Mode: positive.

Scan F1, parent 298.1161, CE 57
298.1149(100) [C14H17N3NaO3+ (precursor)], 240.1022(39), 266.1177(26), 136.0619(25), 267.1252(18)
226.0865(15) [C14H12NO2+ (loss of H5N2NaO)], 268.0972(11), 59.0498(11) [C3H7O+], 238.0850(10) [C13H13NNaO2+ (loss of CH4N2O)], 227.0939(9) [C14H13NO2+•]
150.0914(9) [C9H12NO+], 253.1115(8), 182.0963(8) [C13H12N+], 167.0733(7) [C12H9N+•], 165.0703(7) [C13H9+]
208.1123(6), 154.0653(6) [C11H8N+], 282.1135(6)
Best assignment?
Composition C14H17N3NaO3+; not identified further. Likely class: Carboxylic acids and derivatives. Another ion of the same compound would help confirm this. Eluted at 1.2 min.

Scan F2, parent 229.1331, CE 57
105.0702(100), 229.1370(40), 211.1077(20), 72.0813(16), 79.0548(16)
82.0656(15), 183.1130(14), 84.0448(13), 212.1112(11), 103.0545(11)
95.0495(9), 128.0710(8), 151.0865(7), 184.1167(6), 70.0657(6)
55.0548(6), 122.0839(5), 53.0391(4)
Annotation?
Fragments with one fitting formula: 105.0702 C8H9+, 103.0545 C8H7+, 95.0495 C6H7O+, 84.0448 C4H6NO+, 82.0656 C5H8N+, 79.0548 C6H7+, 72.0813 C4H10N+, 70.0657 C4H8N+, 55.0548 C4H7+. Candidate ion formulas, none certain: C14H17N2O+ (62% of fragment height). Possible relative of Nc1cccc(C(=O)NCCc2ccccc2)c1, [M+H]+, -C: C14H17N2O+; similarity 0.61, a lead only. The spectrum may be mixed. Eluted at 1.2 min.

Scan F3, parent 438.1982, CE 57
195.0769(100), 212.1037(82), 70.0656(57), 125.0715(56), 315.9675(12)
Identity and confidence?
Fragments with one fitting formula: 125.0715 C6H9N2O+, 70.0656 C4H8N+. Possible markers: 70.0656 (proline immonium). Candidate ion formulas, none certain: C19H28N5O7+ (91% of fragment height). Eluted at 1.1 min.

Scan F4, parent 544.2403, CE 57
316.1289(100), 70.0657(48) [C4H8N+], 130.0652(38) [C9H8N+], 188.0705(34) [C11H10NO2+], 84.0447(21) [C4H6NO+]
351.2026(18), 146.0598(16) [C9H8NO+], 118.0651(16) [C8H8N+], 263.1391(15) [C14H19N2O3+], 132.0809(14) [C9H10N+]
159.0918(11) [C10H11N2+], 270.1233(11), 115.0548(10) [C9H7+], 117.0580(8), 225.1016(7)
205.0970(7) [C11H13N2O2+], 144.0807(6) [C10H10N+], 298.1184(5) [C16H16N3O3+]
Identity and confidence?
Likely formula C26H33N5O8 ([M+H]+, ion C26H34N5O8+). Eluted at 2.0 min.

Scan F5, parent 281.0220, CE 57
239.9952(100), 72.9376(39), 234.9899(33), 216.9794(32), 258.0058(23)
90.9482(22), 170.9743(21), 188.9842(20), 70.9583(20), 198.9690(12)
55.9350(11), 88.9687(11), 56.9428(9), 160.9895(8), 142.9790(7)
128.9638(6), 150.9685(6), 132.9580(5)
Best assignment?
Likely inorganic or metal-containing ion. Eluted at 0.5 min.

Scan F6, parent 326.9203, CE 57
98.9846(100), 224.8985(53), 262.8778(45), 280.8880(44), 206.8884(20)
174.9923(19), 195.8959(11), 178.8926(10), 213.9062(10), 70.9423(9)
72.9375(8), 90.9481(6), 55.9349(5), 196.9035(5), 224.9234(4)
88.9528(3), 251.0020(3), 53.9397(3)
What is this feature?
Likely inorganic or metal-containing ion. Eluted at 0.4 min.

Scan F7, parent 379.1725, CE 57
137.0459(100) [C5H5N4O+], 110.0352(10) [C4H4N3O+], 119.0353(7) [C5H3N4+], 136.0616(4)
Identity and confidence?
Best ion formula, uncertain: C16H23N6O5+. Likely class: Purine nucleosides. Eluted at 1.7 min.

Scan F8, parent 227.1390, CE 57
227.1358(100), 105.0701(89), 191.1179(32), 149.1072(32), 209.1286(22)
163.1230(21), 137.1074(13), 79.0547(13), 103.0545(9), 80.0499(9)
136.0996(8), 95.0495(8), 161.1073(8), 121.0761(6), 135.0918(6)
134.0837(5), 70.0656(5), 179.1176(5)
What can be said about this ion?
Precursor loses H2O to 209.1286, 2 H2O to 191.1179, CH2O2 + H2O to 163.1230. Fragments with one fitting formula: 163.1230 C10H15N2+, 161.1073 C10H13N2+, 137.1074 C8H13N2+, 135.0918 C8H11N2+, 121.0761 C7H9N2+, 105.0701 C8H9+, 103.0545 C8H7+, 95.0495 C6H7O+, 80.0499 C5H6N+, 79.0547 C6H7+, 70.0656 C4H8N+. Eluted at 0.7 min.

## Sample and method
Instrument: Thermo Q Exactive HF hybrid Orbitrap
Preparation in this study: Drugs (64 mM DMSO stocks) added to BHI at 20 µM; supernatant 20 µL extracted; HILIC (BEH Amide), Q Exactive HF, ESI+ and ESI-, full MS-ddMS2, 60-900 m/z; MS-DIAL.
Medium: Brain Heart Infusion
Run type: medium control
Material: bacterial growth medium
Dose: 20 µM
This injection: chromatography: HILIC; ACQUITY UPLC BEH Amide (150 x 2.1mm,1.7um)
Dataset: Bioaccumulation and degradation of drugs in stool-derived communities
